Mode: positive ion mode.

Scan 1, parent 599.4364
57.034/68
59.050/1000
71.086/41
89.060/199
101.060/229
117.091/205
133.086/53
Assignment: [M+H]+ of C30H62O11; a weak lead is CC(O)COC(C)COC(C)COC(C)COC(C)COCC(C)OCC(C)OCC(C)OCC(C)OCC(C)O or something close to it. Class: Organooxygen compounds. RT = 14.7 min.
Ranked candidates for C30H62O11 [M+H]+: 30% PPG (10), CC(O)COC(C)COC(C)COC(C)COC(C)COC(C)COC(C)COC(C)COC(C)COC(C)CO | 13% CC(O)COC(C)COC(C)COC(C)COC(C)COCC(C)OCC(C)OCC(C)OCC(C)OCC(C)O | 57% not listed
Annotated peaks: 57.034 C3H5O+ | 59.050 C3H7O+ | 71.086 C5H11+ | 89.060 C4H9O2+ | 101.060 C5H9O2+ | 117.091 C6H13O2+ | 133.086 C6H13O3+

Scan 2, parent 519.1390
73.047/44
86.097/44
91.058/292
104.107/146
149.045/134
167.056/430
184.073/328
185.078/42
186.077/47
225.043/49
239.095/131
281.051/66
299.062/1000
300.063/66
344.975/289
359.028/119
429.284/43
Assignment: Likely siloxane background ion. RT = 14.7 min

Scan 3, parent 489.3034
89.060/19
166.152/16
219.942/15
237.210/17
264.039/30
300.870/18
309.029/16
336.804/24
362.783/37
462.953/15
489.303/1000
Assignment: Ion formula C23H46NaO9+; adduct and structure open. This ion alone may not settle the call. RT = 14.7 min

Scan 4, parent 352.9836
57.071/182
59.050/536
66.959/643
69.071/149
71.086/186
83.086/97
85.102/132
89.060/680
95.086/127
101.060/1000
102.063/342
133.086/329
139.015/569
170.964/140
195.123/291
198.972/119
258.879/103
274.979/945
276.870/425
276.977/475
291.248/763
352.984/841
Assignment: By mass alone: 133.086 C6H13O3+, 101.060 C5H9O2+, 95.086 C7H11+, 89.060 C4H9O2+, 85.102 C6H13+, 83.086 C6H11+, 69.071 C5H9+, 57.071 C4H9+. Often a marker: 133.086 (polyethylene glycol unit), 89.060 (polyethylene glycol unit); isomers are possible. RT = 14.7 min

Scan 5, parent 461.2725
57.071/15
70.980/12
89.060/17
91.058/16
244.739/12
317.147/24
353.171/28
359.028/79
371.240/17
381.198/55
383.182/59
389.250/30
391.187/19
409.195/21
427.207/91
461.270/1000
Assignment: Likely siloxane background ion. A better scan would help confirm this. RT = 14.7 min

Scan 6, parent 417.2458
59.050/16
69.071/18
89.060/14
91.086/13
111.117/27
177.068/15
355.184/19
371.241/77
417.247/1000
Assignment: Neutral losses: CH2O2 to 371.241. Formula candidates: C19H38NaO8+ (68% of fragment height); C25H37O3S+ (58% of fragment height); C17H33N6O6+ (68% of fragment height). If right, neutral C19H38O8, [M+Na]+. If C19H38NaO8+: main product ions: 371.241 C18H36NaO6+, 111.117 C8H15+, 89.060 C4H9O2+, 69.071 C5H9+, 59.050 C3H7O+. RT = 14.7 min

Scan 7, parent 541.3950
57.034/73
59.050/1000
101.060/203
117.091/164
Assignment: [M+H]+ of C27H56O10, probably PPG (9), CC(O)COC(C)COC(C)COC(C)COC(C)COC(C)COC(C)COC(C)COC(C)CO. Class: Organooxygen compounds. RT = 14.8 min.
Ranked candidates for C27H56O10 [M+H]+: 71% PPG (9), CC(O)COC(C)COC(C)COC(C)COC(C)COC(C)COC(C)COC(C)COC(C)CO | 29% not listed
Annotated peaks: 57.034 C3H5O+ | 59.050 C3H7O+ | 101.060 C5H9O2+ | 117.091 C6H13O2+

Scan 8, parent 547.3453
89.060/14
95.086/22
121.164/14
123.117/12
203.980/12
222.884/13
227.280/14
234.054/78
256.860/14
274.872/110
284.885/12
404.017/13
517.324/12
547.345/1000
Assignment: Best ion formula, uncertain: C26H52NaO10+. This ion alone may not settle the call. RT = 14.8 min

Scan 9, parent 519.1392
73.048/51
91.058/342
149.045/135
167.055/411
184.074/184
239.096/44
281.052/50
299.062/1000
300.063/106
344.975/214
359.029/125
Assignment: Likely siloxane background ion. RT = 14.8 min

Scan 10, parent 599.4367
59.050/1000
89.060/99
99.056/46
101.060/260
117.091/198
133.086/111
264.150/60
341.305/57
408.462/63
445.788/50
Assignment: [M+H]+ of C30H62O11; a weak lead is CC(O)COC(C)COC(C)COC(C)COC(C)COCC(C)OCC(C)OCC(C)OCC(C)OCC(C)O or something close to it. Class: Organooxygen compounds. RT = 14.8 min.
Ranked candidates for C30H62O11 [M+H]+: 30% PPG (10), CC(O)COC(C)COC(C)COC(C)COC(C)COC(C)COC(C)COC(C)COC(C)COC(C)CO | 13% CC(O)COC(C)COC(C)COC(C)COC(C)COCC(C)OCC(C)OCC(C)OCC(C)OCC(C)O | 57% not listed
Annotated peaks: 59.050 C3H7O+ | 89.060 C4H9O2+ | 101.060 C5H9O2+ | 117.091 C6H13O2+ | 133.086 C6H13O3+

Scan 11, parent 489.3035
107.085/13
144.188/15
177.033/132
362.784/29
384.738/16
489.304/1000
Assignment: Ion formula C23H46NaO9+; adduct and structure open. This ion alone may not settle the call. RT = 14.8 min

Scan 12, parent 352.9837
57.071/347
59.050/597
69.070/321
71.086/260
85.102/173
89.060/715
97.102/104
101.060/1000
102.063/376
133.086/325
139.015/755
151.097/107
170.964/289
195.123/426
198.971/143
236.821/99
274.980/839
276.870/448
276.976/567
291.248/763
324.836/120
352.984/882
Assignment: By mass alone: 133.086 C6H13O3+, 101.060 C5H9O2+, 97.102 C7H13+, 89.060 C4H9O2+, 85.102 C6H13+, 71.086 C5H11+, 69.070 C5H9+, 57.071 C4H9+. Often a marker: 133.086 (polyethylene glycol unit), 89.060 (polyethylene glycol unit); isomers are possible. RT = 14.8 min

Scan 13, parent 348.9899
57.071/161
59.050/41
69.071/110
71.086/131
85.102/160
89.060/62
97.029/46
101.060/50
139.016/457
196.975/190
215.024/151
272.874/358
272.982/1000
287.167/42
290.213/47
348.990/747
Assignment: Likely Tris(1-chloro-2-propyl)phosphate, CC(CCl)OP(=O)(OC(C)CCl)OC(C)CCl or a close isomer (C9H18Cl3O4P, [M+Na]+). Class: Organic phosphoric acids and derivatives. RT = 14.8 min.
Ranked candidates for C9H18Cl3O4P [M+Na]+: 47% Tris(1-chloro-2-propyl)phosphate, CC(CCl)OP(=O)(OC(C)CCl)OC(C)CCl | 9% Tris(3-chloropropyl) phosphate, O=P(OCCCCl)(OCCCCl)OCCCCl | 6% Tris(2-chloropropyl) phosphate, CC(Cl)COP(=O)(OCC(C)Cl)OCC(C)Cl | 5% bis(1-chloropropan-2-yl) 2-chloropropyl phosphate, CC(Cl)COP(=O)(OC(C)CCl)OC(C)CCl | 33% not listed
Annotated peaks: 57.071 C4H9+ | 59.050 C3H7O+ | 69.071 C5H9+ | 71.086 C5H11+ | 85.102 C6H13+ | 272.982 C6H13Cl2NaO4P+ (C3H5Cl lost) | 348.990 C9H18Cl3NaO4P+ (precursor)

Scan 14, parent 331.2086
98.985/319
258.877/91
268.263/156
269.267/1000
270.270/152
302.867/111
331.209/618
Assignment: Ion formula C15H32NaO6+; adduct and structure open. This ion alone may not settle the call. Much of the strong signal is not assigned to this ion. RT = 14.8 min

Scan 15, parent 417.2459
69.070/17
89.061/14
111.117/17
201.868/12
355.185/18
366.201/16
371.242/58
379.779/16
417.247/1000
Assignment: Neutral losses: CH2O2 to 371.242. By mass alone: 111.117 C8H15+, 69.070 C5H9+. RT = 14.9 min

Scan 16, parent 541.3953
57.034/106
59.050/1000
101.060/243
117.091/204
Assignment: [M+H]+ of C27H56O10, probably PPG (9), CC(O)COC(C)COC(C)COC(C)COC(C)COC(C)COC(C)COC(C)COC(C)CO. Class: Organooxygen compounds. RT = 14.9 min.
Ranked candidates for C27H56O10 [M+H]+: 71% PPG (9), CC(O)COC(C)COC(C)COC(C)COC(C)COC(C)COC(C)COC(C)COC(C)CO | 29% not listed
Annotated peaks: 57.034 C3H5O+ | 59.050 C3H7O+ | 101.060 C5H9O2+ | 117.091 C6H13O2+

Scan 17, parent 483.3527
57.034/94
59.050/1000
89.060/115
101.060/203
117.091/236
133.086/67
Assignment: Tentatively PPG (8), CC(O)COC(C)COC(C)COC(C)COC(C)COC(C)COC(C)COC(C)CO (C24H50O9, [M+H]+). Class: Organooxygen compounds. RT = 14.9 min.
Ranked candidates for C24H50O9 [M+H]+: 58% PPG (8), CC(O)COC(C)COC(C)COC(C)COC(C)COC(C)COC(C)COC(C)CO | 42% not listed
Annotated peaks: 57.034 C3H5O+ | 59.050 C3H7O+ | 89.060 C4H9O2+ | 101.060 C5H9O2+ | 117.091 C6H13O2+ | 133.086 C6H13O3+

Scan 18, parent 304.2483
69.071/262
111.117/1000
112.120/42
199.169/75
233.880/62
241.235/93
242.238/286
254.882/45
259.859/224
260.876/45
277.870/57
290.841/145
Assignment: Tentatively 2,2,4-Trimethyl-1,3-pentadienol diisobutyrate, CC(C)C(=O)OCC(C)(C)C(OC(=O)C(C)C)C(C)C (C16H30O4, [M+NH4]+). RT = 14.9 min.
Ranked candidates for C16H30O4 [M+NH4]+: 69% 2,2,4-Trimethyl-1,3-pentadienol diisobutyrate, CC(C)C(=O)OCC(C)(C)C(OC(=O)C(C)C)C(C)C | 5% (3-butanoyloxy-2,2,4-trimethylpentyl) butanoate, CCCC(=O)OCC(C)(C)C(OC(=O)CCC)C(C)C | 26% not listed
Annotated peaks: 69.071 C5H9+ | 111.117 C8H15+ (C8H19NO4 lost) | 199.169 C12H23O2+ (C4H11NO2 lost)

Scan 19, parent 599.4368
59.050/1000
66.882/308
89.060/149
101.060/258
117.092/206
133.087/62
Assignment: [M+H]+ of C30H62O11; a weak lead is CC(O)COC(C)COC(C)COC(C)COC(C)COCC(C)OCC(C)OCC(C)OCC(C)OCC(C)O or something close to it. Class: Organooxygen compounds. RT = 14.9 min.
Ranked candidates for C30H62O11 [M+H]+: 30% PPG (10), CC(O)COC(C)COC(C)COC(C)COC(C)COC(C)COC(C)COC(C)COC(C)COC(C)CO | 13% CC(O)COC(C)COC(C)COC(C)COC(C)COCC(C)OCC(C)OCC(C)OCC(C)OCC(C)O | 57% not listed
Annotated peaks: 59.050 C3H7O+ | 89.060 C4H9O2+ | 101.060 C5H9O2+ | 117.092 C6H13O2+ | 133.087 C6H13O3+

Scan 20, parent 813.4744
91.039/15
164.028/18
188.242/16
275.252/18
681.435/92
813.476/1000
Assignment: Neutral losses: C5H8O4 to 681.435. By mass alone: 91.039 C3H7O3+. RT = 14.9 min

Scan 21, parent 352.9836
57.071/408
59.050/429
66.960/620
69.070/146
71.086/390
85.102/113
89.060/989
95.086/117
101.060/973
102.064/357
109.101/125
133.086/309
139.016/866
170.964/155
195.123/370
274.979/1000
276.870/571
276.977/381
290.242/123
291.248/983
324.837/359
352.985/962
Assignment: By mass alone: 133.086 C6H13O3+, 109.101 C8H13+, 101.060 C5H9O2+, 89.060 C4H9O2+, 85.102 C6H13+, 71.086 C5H11+, 69.070 C5H9+. Often a marker: 133.086 (polyethylene glycol unit), 89.060 (polyethylene glycol unit); isomers are possible. RT = 14.9 min

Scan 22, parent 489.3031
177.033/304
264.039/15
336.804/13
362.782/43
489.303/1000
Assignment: Ion formula C23H46NaO9+; adduct and structure open. This ion alone may not settle the call. RT = 14.9 min

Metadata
Sample origin: Bathymodiolus brooksi
Acquired on: Q Exactive
Preparation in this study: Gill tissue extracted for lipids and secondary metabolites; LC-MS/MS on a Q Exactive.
Sample metadata: material: gill tissue
Study: Bathymodiolus comp
